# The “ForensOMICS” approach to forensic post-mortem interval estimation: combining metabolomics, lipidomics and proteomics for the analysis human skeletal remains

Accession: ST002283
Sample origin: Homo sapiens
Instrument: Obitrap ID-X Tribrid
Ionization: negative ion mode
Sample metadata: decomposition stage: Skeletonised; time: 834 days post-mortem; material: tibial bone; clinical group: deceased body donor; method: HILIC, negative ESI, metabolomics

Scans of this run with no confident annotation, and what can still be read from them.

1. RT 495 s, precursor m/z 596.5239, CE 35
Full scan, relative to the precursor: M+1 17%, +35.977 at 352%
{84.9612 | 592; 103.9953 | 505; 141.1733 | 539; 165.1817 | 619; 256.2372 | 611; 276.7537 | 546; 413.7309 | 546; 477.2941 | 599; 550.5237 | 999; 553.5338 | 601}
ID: Tentative composition C36H70NO5-. Much of the strong signal is not assigned to this ion.

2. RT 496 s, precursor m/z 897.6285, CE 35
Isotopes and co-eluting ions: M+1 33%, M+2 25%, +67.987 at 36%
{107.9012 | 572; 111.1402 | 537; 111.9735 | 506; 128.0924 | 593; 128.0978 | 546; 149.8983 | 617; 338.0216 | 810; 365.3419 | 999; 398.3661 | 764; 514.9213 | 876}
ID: Tentative composition C47H91N2NaO10P-. Another ion of the same compound would help confirm this. Much of the strong signal is not assigned to this ion.

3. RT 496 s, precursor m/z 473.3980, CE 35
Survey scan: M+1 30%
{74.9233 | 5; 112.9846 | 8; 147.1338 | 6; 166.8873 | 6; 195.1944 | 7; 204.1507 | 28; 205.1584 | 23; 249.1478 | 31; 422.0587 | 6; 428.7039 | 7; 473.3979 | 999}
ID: Tentative composition C31H53O3-. This scan alone may not settle the call.
Annotated peaks: 473.3979 = C31H53O3- (precursor); 249.1478 = C15H21O3-; 205.1584 = C14H21O-
Candidates for C31H54O3 [M-H]-, with the chance of each: hexadecyl 3,5-ditert-butyl-4-hydroxybenzoate, CCCCCCCCCCCCCCCCOC(=O)c1cc(C(C)(C)C)c(O)c(C(C)(C)C)c1: 0.21; hexadecan-7-yl 3,5-dibutyl-4-hydroxybenzoate, CCCCCCCCCC(CCCCCC)OC(=O)c1cc(CCCC)c(O)c(CCCC)c1: 0.08; hexadecyl 3,5-dibutyl-4-hydroxybenzoate, CCCCCCCCCCCCCCCCOC(=O)c1cc(CCCC)c(O)c(CCCC)c1: 0.08; hexadecyl 3,5-ditert-butyl-2-hydroxybenzoate, CCCCCCCCCCCCCCCCOC(=O)c1cc(C(C)(C)C)cc(C(C)(C)C)c1O: 0.08; hexadecyl 4-hydroxy-3,5-bis(2-methylpropyl)benzoate, CCCCCCCCCCCCCCCCOC(=O)c1cc(CC(C)C)c(O)c(CC(C)C)c1: 0.08; none of these: 0.47

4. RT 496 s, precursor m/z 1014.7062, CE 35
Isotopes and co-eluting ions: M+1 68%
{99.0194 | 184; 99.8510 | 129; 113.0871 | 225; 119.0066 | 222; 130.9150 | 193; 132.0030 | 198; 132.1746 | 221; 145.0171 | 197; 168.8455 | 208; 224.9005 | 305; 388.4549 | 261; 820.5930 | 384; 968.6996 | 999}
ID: Tentative composition C59H101NO10P-. This scan alone may not settle the call. Much of the strong signal is not assigned to this ion.

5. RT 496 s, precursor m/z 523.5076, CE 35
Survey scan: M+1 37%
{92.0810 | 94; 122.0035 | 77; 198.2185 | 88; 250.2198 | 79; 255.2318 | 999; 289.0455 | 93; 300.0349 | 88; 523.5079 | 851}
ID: Likely formula C34H68O3 ([M-H]-, ion C34H67O3-). Likely class: Fatty Acyls. This scan alone may not settle the call.
Annotated peaks: 523.5079 = C34H67O3- (precursor); 255.2318 = C16H31O2-
Candidates for C34H68O3 [M-H]-, with the chance of each: 12-hydroxyoctadecyl hexadecanoate, CCCCCCCCCCCCCCCC(=O)OCCCCCCCCCCCC(O)CCCCCC: 0.07; 7-hydroxyoctadecyl hexadecanoate, CCCCCCCCCCCCCCCC(=O)OCCCCCCC(O)CCCCCCCCCCC: 0.05; none of these: 0.88

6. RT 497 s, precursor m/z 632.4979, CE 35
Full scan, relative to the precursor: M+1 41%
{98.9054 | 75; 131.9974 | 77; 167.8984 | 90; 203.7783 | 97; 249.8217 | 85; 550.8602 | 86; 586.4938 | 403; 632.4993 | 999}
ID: Tentative composition C36H71ClNO5-. Another ion of the same compound would help confirm this.
Annotated peaks: 632.4993 = C36H71ClNO5- (precursor); 586.4938 = C35H69ClNO3-

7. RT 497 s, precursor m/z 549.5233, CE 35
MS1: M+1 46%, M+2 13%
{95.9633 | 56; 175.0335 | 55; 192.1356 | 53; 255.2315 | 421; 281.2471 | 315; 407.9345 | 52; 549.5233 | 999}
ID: Likely formula C36H70O3 ([M-H]-, ion C36H69O3-). This scan alone may not settle the call.
Annotated peaks: 549.5233 = C36H69O3- (precursor); 281.2471 = C18H33O2-; 255.2315 = C16H31O2-
Candidates for C36H70O3 [M-H]-, with the chance of each: 18-hydroxyoctadecyl (Z)-octadec-9-enoate, CCCCCCCCC=CCCCCCCCC(=O)OCCCCCCCCCCCCCCCCCCO: 0.07; [(Z,12R)-12-hydroxyoctadec-9-enyl] octadecanoate, CCCCCCCCCCCCCCCCCC(=O)OCCCCCCCCC=CCC(O)CCCCCC: 0.07; hexadecanoyl icosanoate, CCCCCCCCCCCCCCCCCCCC(=O)OC(=O)CCCCCCCCCCCCCCC: 0.05; octadecanoyl octadecanoate, CCCCCCCCCCCCCCCCCC(=O)OC(=O)CCCCCCCCCCCCCCCCC: 0.03; none of these: 0.78

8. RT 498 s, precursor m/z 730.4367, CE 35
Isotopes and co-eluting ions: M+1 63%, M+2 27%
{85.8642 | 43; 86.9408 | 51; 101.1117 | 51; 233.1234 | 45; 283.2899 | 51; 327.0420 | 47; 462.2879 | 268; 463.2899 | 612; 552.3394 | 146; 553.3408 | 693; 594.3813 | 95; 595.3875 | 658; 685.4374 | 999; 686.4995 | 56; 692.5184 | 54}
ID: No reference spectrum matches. Candidate ion formulas, none certain: C37H64NO13- 0.46.

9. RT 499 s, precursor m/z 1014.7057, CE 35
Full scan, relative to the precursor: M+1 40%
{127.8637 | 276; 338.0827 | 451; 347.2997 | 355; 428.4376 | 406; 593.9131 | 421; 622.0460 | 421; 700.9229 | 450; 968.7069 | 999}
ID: Tentative composition C59H101NO10P-. This scan alone may not settle the call.
Annotated peaks: 968.7069 = C58H99NO8P-; 338.0827 = C22H12NO3-

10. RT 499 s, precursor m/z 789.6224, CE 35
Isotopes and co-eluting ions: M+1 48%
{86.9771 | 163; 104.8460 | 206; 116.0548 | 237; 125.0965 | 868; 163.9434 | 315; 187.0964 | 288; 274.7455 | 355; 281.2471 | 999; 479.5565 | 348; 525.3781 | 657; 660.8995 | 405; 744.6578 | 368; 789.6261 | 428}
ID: Tentative composition C48H85O8-.
Annotated peaks: 789.6261 = C48H85O8- (precursor); 525.3781 = C30H53O7-; 479.5565 = C34H71-; 281.2471 = C18H33O2-; 187.0964 = C9H15O4-; 125.0965 = C8H13O-

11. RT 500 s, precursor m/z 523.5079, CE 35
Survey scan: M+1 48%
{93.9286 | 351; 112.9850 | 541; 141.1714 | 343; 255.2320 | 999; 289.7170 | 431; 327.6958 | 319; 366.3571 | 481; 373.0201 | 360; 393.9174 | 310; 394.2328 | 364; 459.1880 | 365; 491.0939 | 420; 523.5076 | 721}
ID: Composition C34H67O3-; not identified further. This scan alone may not settle the call. Much of the strong signal is not assigned to this ion.

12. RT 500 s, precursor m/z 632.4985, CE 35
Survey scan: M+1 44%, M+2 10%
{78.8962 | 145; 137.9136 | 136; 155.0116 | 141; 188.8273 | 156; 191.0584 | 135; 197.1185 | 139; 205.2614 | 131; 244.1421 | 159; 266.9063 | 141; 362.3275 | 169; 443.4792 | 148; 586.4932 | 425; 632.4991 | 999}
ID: Tentative composition C36H71ClNO5-. Another ion of the same compound would help confirm this.

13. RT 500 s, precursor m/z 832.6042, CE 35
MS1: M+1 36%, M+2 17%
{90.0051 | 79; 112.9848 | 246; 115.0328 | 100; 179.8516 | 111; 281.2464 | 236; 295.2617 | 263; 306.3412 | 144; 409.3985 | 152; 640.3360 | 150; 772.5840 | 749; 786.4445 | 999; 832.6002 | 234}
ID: Composition C45H87NO10P-; not identified further.

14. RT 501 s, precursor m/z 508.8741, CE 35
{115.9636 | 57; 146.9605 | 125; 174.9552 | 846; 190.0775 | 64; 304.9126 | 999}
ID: Likely inorganic or metal-containing ion. The spectrum may be mixed.

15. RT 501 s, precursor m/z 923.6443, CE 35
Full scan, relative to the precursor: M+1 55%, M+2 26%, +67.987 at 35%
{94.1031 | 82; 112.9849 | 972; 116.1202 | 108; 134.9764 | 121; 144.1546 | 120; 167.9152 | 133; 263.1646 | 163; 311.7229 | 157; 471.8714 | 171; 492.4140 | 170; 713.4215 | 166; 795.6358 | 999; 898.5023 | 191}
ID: Tentative composition C49H93N2NaO10P-. Another ion of the same compound would help confirm this.
Annotated peaks: 112.9849 = C2H2NaO4-

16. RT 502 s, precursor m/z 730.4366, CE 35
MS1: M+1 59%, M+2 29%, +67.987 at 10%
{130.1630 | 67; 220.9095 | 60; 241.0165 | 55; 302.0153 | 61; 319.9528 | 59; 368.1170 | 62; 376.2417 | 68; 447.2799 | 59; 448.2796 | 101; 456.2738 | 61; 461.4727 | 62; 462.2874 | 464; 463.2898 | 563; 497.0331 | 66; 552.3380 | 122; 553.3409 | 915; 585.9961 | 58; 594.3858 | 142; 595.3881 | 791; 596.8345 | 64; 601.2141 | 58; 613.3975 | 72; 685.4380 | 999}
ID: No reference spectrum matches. Candidate ion formulas, none certain: C37H64NO13- 0.22.
